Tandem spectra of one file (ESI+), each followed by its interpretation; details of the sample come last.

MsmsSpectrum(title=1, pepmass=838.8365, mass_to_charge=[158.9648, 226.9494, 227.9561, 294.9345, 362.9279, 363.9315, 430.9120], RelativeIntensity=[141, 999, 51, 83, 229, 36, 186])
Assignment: Reads as salt cluster ion (C12H8O20F6Na11+). tR 11.9 min.

MsmsSpectrum(title=2, pepmass=878.5915, mass_to_charge=[146.9803, 158.9626, 200.9529, 226.9516, 336.9294, 627.5236, 751.5345, 752.5170, 810.5980, 811.6083], RelativeIntensity=[755, 260, 354, 481, 385, 391, 525, 230, 999, 504], label=["C2H5NaO4P+", "", "", "", "", "", "", "", "", ""])
Assignment: Ion formula probably C47H86NNaO10P+. Another ion of the same compound would help confirm this. tR 12.2 min.

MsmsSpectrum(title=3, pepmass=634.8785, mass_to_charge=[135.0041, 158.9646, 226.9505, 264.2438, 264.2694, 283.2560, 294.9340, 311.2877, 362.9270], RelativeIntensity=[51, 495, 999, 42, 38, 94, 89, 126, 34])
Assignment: Likely inorganic or metal-containing ion. tR 12.1 min.

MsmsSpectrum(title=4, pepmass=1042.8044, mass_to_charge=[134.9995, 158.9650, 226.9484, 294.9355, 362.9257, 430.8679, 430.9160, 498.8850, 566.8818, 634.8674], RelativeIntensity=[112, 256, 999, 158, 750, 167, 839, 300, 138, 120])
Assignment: Reads as salt cluster ion (C15H13O28F3Na15+). A better scan would help confirm this. tR 11.9 min.

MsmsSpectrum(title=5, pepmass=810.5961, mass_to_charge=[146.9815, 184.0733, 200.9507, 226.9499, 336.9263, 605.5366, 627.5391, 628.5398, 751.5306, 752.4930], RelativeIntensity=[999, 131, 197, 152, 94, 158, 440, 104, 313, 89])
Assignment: Ion formula probably C46H85NO8P+. A better scan would help confirm this. tR 12.1 min.

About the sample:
Source given for the study: animalia
MS platform: maXis
Preparation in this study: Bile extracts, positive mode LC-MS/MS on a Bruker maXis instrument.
Material: bile
Method: positive mode LC-MS/MS, maXis
Title: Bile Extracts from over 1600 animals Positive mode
Keywords: Bile Acids, Animals, Bile Salts
Repository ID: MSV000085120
